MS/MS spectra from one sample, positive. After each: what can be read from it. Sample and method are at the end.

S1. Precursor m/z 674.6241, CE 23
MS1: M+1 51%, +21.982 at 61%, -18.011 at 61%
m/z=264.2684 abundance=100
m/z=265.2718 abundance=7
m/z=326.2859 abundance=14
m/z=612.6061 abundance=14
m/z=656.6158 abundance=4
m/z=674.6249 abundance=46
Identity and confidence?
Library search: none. Formula candidates: C47H80NO+ 0.81. The first would be C47H79NO as [M+H]+. Observed at 8.9 min.

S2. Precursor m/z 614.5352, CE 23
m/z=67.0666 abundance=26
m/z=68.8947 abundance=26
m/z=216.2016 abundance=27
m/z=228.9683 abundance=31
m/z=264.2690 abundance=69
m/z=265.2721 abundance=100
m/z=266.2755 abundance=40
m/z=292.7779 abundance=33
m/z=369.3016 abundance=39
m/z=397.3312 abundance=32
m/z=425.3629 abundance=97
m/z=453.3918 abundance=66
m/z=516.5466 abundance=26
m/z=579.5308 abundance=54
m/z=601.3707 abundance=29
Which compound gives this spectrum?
Composition C36H72NO6+; not identified further. The spectrum may be mixed. Observed at 8.9 min.

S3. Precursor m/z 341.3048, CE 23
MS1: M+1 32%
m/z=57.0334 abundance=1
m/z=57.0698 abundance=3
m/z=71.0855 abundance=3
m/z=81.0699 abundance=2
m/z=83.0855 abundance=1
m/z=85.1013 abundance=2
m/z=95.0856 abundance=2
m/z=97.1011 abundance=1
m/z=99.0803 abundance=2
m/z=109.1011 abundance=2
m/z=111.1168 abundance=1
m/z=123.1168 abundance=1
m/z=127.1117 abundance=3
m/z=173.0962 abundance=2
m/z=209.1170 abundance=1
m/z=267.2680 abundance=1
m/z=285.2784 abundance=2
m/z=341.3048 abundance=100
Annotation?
Probably MG 18:0, C21H42O4, as [M+H-H2O]+. Confidence 0.80. Observed at 8.9 min.
Peak formulas, by exact mass: 341.3048 = C21H41O3+ precursor | 285.2784 = C18H37O2+ (C3H4O lost) | 267.2680 = C18H35O+ (C3H6O2 lost) | 127.1117 = C8H15O+ | 123.1168 = C9H15+ | 111.1168 = C8H15+ | 109.1011 = C8H13+ | 99.0803 = C6H11O+ | 97.1011 = C7H13+ | 95.0856 = C7H11+ | 85.1013 = C6H13+ | 83.0855 = C6H11+ | 81.0699 = C6H9+ | 71.0855 = C5H11+ | 57.0698 = C4H9+ | 57.0334 = C3H5O+

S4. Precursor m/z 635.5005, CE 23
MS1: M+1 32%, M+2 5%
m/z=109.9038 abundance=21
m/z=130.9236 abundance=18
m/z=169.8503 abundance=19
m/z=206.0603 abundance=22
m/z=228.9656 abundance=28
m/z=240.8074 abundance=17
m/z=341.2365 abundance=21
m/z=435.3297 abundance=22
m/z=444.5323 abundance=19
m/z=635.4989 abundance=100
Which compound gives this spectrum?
Likely inorganic or metal-containing ion. Confidence 0.65. Observed at 8.9 min.

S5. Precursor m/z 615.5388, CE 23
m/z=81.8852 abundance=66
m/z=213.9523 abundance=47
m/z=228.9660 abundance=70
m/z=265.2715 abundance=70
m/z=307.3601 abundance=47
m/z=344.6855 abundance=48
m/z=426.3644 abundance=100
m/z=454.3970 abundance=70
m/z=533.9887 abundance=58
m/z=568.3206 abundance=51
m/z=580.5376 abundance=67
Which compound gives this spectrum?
Composition C36H72NO6+; not identified further. The selected precursor is its M+1 isotope peak. The spectrum may be mixed. Observed at 8.9 min.

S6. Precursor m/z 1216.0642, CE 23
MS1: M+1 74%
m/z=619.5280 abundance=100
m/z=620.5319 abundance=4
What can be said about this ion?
Ion formula probably C74H144NaO10+. This ion alone may not settle the call. Some main peaks are unassigned, so the spectrum may be mixed. Observed at 8.9 min.

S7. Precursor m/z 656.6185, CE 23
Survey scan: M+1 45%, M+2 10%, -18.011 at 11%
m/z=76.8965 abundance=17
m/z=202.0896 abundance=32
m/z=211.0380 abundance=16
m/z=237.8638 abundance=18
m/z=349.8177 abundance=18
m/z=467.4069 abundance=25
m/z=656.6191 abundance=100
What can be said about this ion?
Ion formula probably C40H82NO5+. This scan alone may not settle the call. Observed at 8.9 min.

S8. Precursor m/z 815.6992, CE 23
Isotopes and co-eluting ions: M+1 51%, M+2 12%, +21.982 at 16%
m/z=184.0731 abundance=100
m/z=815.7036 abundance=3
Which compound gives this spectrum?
Probably SM 42:1;O2, C47H95N2O6P, as [M+H]+. Confidence 0.88. Observed at 9.0 min.
Peak formulas, by exact mass: 815.7036 = C47H96N2O6P+ precursor | 184.0731 = C5H15NO4P+

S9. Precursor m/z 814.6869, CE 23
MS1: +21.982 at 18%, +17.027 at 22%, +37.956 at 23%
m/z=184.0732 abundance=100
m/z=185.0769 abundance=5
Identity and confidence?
Lipid SM 42:2;O2 (C47H93N2O6P, [M+H]+); chains and positions are not fixed. The selected precursor is its M+1 isotope peak. Confidence 0.91. Observed at 9.0 min.

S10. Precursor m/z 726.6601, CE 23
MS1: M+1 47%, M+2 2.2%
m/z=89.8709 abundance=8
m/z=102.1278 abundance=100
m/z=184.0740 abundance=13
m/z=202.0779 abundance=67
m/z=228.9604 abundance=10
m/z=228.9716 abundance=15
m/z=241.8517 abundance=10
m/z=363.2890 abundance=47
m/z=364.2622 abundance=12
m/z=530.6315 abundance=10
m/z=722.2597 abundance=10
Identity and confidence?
Ion formula probably C44H88NO6+. Confidence 0.67. Observed at 9.0 min.
Peak formulas, by exact mass: 363.2890 = C23H39O3+

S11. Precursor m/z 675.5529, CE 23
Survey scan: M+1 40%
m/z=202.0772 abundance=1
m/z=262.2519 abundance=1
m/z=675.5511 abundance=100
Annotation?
Composition C40H76NaO6+; not identified further. This ion alone may not settle the call. Observed at 9.0 min.

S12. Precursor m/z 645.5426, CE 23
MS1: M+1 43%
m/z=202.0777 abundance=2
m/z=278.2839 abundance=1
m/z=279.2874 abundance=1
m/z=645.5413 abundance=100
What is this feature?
Composition C39H74NaO5+; not identified further. This ion alone may not settle the call. Observed at 9.0 min.

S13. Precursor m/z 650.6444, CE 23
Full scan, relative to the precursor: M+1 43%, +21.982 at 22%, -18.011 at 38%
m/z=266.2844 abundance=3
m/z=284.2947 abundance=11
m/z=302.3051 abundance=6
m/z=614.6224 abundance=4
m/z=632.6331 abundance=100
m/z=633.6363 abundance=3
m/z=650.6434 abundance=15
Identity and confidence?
A weak lead: Cer 42:1;O2, C42H83NO3, [M+H]+. Confidence 0.67. Observed at 9.0 min.
Peak formulas, by exact mass: 650.6434 = C42H84NO3+ precursor | 632.6331 = C42H82NO2+ (H2O lost) | 302.3051 = C18H40NO2+ | 284.2947 = C18H38NO+

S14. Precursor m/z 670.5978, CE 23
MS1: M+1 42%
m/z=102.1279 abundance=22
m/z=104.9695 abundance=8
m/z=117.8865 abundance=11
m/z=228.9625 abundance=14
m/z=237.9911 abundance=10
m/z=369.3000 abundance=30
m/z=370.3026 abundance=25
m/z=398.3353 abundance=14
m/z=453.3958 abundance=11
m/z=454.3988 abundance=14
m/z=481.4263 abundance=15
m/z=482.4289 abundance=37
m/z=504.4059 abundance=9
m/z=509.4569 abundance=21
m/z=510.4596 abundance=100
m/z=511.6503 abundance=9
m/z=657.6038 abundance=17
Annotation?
Ion formula probably C40H80NO6+. Observed at 9.1 min.

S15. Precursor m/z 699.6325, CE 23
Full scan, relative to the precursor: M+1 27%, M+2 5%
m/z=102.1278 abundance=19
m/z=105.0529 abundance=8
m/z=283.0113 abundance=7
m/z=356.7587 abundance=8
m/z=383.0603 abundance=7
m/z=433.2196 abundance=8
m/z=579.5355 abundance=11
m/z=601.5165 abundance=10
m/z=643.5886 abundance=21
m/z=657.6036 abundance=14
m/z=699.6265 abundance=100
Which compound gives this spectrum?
Ion formula probably C42H84NO6+. The selected precursor is its M+1 isotope peak. Confidence 0.69. Observed at 9.1 min.

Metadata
Source: Homo sapiens
Acquired on: Thermo Orbitrap Exploris 240
Time: 48 hours post infection
Treatment: HCMV infection (TB40/E-GFP)
Material: cultured fibroblast cells
Strain: HFF-hTERT fibroblasts
Project: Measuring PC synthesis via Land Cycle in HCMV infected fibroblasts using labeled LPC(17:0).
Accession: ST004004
